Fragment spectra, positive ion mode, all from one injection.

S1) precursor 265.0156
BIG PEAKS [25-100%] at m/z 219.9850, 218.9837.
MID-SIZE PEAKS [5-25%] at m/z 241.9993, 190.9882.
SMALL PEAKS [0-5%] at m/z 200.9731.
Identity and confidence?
Likely metal adduct ion. tR 337 s.

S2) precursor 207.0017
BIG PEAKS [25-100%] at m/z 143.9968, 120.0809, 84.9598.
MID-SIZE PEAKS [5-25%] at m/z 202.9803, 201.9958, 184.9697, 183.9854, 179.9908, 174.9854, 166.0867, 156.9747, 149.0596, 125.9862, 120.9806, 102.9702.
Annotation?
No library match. Formula: undetermined. tR 341 s.

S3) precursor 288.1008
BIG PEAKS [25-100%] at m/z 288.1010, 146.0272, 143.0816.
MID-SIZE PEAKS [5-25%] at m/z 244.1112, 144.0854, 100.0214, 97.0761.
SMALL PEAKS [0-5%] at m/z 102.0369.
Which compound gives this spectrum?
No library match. Ranked ion formulas (unconfirmed): C11H18N3O4S+ 0.67. If right, neutral C11H17N3O4S, [M+H]+. If C11H18N3O4S+: assigned ions: 244.1112 C10H18N3O2S+, 146.0272 C5H8NO2S+, 143.0816 C6H11N2O2+, 102.0369 C4H8NS+, 100.0214 C4H6NS+, 97.0761 C5H9N2+. tR 352 s.

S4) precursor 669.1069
BIG PEAKS [25-100%] at m/z 152.0567 [C5H6N5O+], 112.0506 [C4H6N3O+].
MID-SIZE PEAKS [5-25%] at m/z 306.0479, 208.0719, 97.0284 [C5H5O2+].
Annotation?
C19H27N8O15P2+; most likely C19H26N8O15P2 as [M+H]+. No structure assigned. Likely class: Pyrimidine nucleotides. tR 356 s.
Structure candidates for C19H26N8O15P2 [M+H]+, most likely first: Nc1ccn(C2OC(COP(=O)(O)O)C(OP(=O)(O)OCC3OC(n4cnc5c(=O)[nH]c(N)nc54)C(O)C3O)C2O)c(=O)n1: 0.22; Nc1ccn(C2OC(CO)C(OP(=O)(O)OCC3OC(n4cnc5c(=O)[nH]c(N)nc54)C(O)C3OP(=O)(O)O)C2O)c(=O)n1: 0.06; Nc1ccn(C2OC(COP(=O)(O)OC3C(CO)OC(n4cnc5c(=O)[nH]c(N)nc54)C3O)C(OP(=O)(O)O)C2O)c(=O)n1 (in silico): 0.03; none of these: 0.69

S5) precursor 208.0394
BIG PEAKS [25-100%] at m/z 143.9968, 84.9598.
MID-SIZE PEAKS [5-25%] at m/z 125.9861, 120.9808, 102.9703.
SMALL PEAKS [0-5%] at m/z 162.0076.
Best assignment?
Reads as calcium adduct ion (CaC7H10N3O2+). tR 358 s.

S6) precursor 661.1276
BIG PEAKS [25-100%] at m/z 216.0882, 136.0617 [C5H6N5+].
MID-SIZE PEAKS [5-25%] at m/z 332.0749, 152.0568 [C5H6N5O+], 81.0336 [C5H5O+].
SMALL PEAKS [0-5%] at m/z 137.0651.
What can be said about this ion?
[M+H]+ of C20H26N10O12P2; a weak lead is Nc1nc2c(ncn2C2CC(OP(=O)(O)OCC3OC(n4cnc5c(N)ncnc54)CC3O)C(COP(=O)(O)O)O2)c(=O)[nH]1 or something close to it. Likely class: Purine nucleotides. tR 367 s.
Structure candidates for C20H26N10O12P2 [M+H]+, most likely first: Nc1nc2c(ncn2C2CC(OP(=O)(O)OCC3OC(n4cnc5c(N)ncnc54)CC3O)C(COP(=O)(O)O)O2)c(=O)[nH]1: 0.13; none of these: 0.87

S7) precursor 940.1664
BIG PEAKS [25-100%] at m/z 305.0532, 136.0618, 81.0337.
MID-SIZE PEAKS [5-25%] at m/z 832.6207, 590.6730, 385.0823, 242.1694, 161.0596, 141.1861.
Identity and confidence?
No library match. Formula: undetermined. By mass alone: 136.0618 C5H6N5+, 81.0337 C5H5O+. tR 369 s.

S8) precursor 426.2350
BIG PEAKS [25-100%] at m/z 187.1079 [C8H15N2O3+], 129.1022 [C6H13N2O+].
MID-SIZE PEAKS [5-25%] at m/z 426.2332 [C19H32N5O6+ precursor], 188.1108, 152.9806, 152.0564 [C5H6N5O+].
Annotation?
C19H32N5O6+; most likely C19H31N5O6 as [M+H]+. No structure assigned. A better scan would help confirm this. tR 371 s.
Structure candidates for C19H31N5O6 [M+H]+, most likely first: CC(NC(=O)C1CCCN1C(=O)C(CCCCN)NC(=O)C1CCC(=O)N1)C(=O)O (in silico): 0.16; none of these: 0.84

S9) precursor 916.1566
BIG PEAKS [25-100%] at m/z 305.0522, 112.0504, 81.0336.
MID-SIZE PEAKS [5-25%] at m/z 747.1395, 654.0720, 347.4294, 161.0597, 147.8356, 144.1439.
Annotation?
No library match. Formula: undetermined. By mass alone: 112.0504 C4H6N3O+, 81.0336 C5H5O+. tR 373 s.

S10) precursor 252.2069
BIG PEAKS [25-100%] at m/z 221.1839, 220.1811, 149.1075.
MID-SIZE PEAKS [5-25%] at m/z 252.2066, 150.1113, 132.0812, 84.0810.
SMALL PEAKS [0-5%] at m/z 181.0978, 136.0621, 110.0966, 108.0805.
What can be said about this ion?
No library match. Ranked ion formulas (unconfirmed): C14H26N3O+ 0.71. If right, neutral C14H25N3O, [M+H]+. If C14H26N3O+: main product ions: 220.1811 C13H22N3+, 149.1075 C9H13N2+, 132.0812 C9H10N+, 110.0966 C7H12N+, 108.0805 C7H10N+, 84.0810 C5H10N+. Precursor loses CH4O to 220.1811. tR 376 s.

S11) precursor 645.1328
BIG PEAKS [25-100%] at m/z 216.0880, 136.0617 [C5H6N5+].
MID-SIZE PEAKS [5-25%] at m/z 332.0746, 81.0335 [C5H5O+].
SMALL PEAKS [0-5%] at m/z 137.0652.
Which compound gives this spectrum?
C20H27N10O11P2+; most likely C20H26N10O11P2 as [M+H]+. No structure assigned. Likely class: Purine nucleotides. tR 377 s.
Structure candidates for C20H26N10O11P2 [M+H]+, most likely first: dAp-dAp, Nc1ncnc2c1ncn2C1CC(O)C(COP(=O)(O)OC2CC(n3cnc4c(N)ncnc43)OC2COP(=O)(O)O)O1: 0.21; Nc1ncnc2c1ncn2C1CC(O)C(COP(=O)(O)OP(=O)(O)OCC2OC(n3cnc4c(N)ncnc43)CC2O)O1: 0.06; Nc1ncnc2c1ncn2C1CC(OP(=O)(O)O)C(COP(=O)(O)OC2CC(n3cnc4c(N)ncnc43)OC2CO)O1: 0.04; none of these: 0.69

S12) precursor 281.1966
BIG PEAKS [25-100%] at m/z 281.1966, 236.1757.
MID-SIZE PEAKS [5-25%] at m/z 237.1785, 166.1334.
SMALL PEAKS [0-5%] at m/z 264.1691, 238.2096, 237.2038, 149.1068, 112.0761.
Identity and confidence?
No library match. Ranked ion formulas (unconfirmed): C14H25N4O2+ 0.88. If right, neutral C14H24N4O2, [M+H]+. If C14H25N4O2+: main product ions: 236.1757 C13H22N3O+, 166.1334 C9H16N3+, 149.1068 C9H13N2+, 112.0761 C6H10NO+. Precursor loses CH3NO to 236.1757. tR 381 s.

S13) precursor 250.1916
BIG PEAKS [25-100%] at m/z 250.1912 [C14H24N3O+ precursor], 179.1179 [C10H15N2O+ (loss of C4H9N)].
MID-SIZE PEAKS [5-25%] at m/z 180.1211.
Annotation?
C14H24N3O+; most likely C14H23N3O as [M+H]+. No structure assigned. tR 387 s.

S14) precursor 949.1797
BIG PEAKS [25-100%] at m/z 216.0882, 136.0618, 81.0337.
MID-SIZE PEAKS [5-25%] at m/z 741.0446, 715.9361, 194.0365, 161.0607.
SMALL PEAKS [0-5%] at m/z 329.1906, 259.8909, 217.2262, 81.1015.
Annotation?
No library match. Formula: undetermined. By mass alone: 136.0618 C5H6N5+, 81.0337 C5H5O+. tR 390 s.

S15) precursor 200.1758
BIG PEAKS [25-100%] at m/z 200.1758 [C10H22N3O+ precursor], 129.1022 [C6H13N2O+ (loss of C4H9N)], 128.1436 [C8H18N+ (loss of C2H4N2O)].
MID-SIZE PEAKS [5-25%] at m/z 130.1057, 86.0966 [C5H12N+ (loss of C5H10N2O)].
Annotation?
Tentative composition C10H22N3O+. tR 396 s.

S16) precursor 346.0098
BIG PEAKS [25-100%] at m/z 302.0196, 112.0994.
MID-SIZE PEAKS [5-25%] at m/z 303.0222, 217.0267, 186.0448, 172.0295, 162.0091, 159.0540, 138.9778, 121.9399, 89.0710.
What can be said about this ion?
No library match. Formula: undetermined. Precursor loses CO2 to 302.0196. By mass alone: 89.0710 C3H9N2O+. tR 442 s.

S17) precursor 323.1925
BIG PEAKS [25-100%] at m/z 163.1077 [C6H15N2O3+ (loss of C6H12N2O3)], 161.0922 [C6H13N2O3+ (loss of C6H14N2O3)], 114.0548 [C5H8NO2+].
MID-SIZE PEAKS [5-25%] at m/z 205.1181 [C8H17N2O4+ (loss of C4H10N2O2)], 162.0762 [C6H12NO4+ (loss of C6H15N3O2)], 145.0973 [C6H13N2O2+ (*C1C(N)CC(N)C(O)C1O)], 144.0657 [C6H10NO3+ (loss of C6H17N3O3)], 143.0813 [C6H11N2O2+ (loss of C6H16N2O4)], 98.0599 [C5H8NO+], 84.0444 [C4H6NO+], 80.0497 [C5H6N+].
SMALL PEAKS [0-5%] at m/z 187.1072 [C8H15N2O3+ (loss of C4H12N2O3)], 102.0548 [C4H8NO2+].
What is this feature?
Likely Neamine, NCC1OC(OC2C(N)CC(N)C(O)C2O)C(N)C(O)C1O (C12H26N4O6, [M+H]+). Likely class: Organooxygen compounds. tR 537 s.
Structure candidates for C12H26N4O6 [M+H]+, most likely first: Neamine, NCC1OC(OC2C(N)CC(N)C(O)C2O)C(N)C(O)C1O: 0.71; NC1CC(N)C(OC2OC(CO)C(O)C(N)C2N)C(O)C1O: 0.04; NCC1OC(OC2C(O)C(N)CC(N)C2O)C(N)C(O)C1O: 0.03; none of these: 0.22

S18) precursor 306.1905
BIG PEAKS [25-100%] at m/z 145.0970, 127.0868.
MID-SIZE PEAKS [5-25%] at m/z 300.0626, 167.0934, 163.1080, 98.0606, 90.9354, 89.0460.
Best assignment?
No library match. Formula: undetermined. By mass alone: 145.0970 C6H13N2O2+, 127.0868 C6H11N2O+, 98.0606 C5H8NO+. tR 723 s.

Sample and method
Organism or sample type: Homo sapiens
MS platform: Q Exactive
Preparation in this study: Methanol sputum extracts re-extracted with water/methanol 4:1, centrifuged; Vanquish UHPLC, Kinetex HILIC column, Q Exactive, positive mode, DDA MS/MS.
Treatment: tobramycin
Material: sputum
Method: HILIC positive DDA Q Exactive
Clinical group: cystic fibrosis
Extract: methanol, then water/methanol 4:1
Dataset: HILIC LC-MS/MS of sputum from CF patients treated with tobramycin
Tags: Cystic fibrosis, HILIC, Sputum
MassIVE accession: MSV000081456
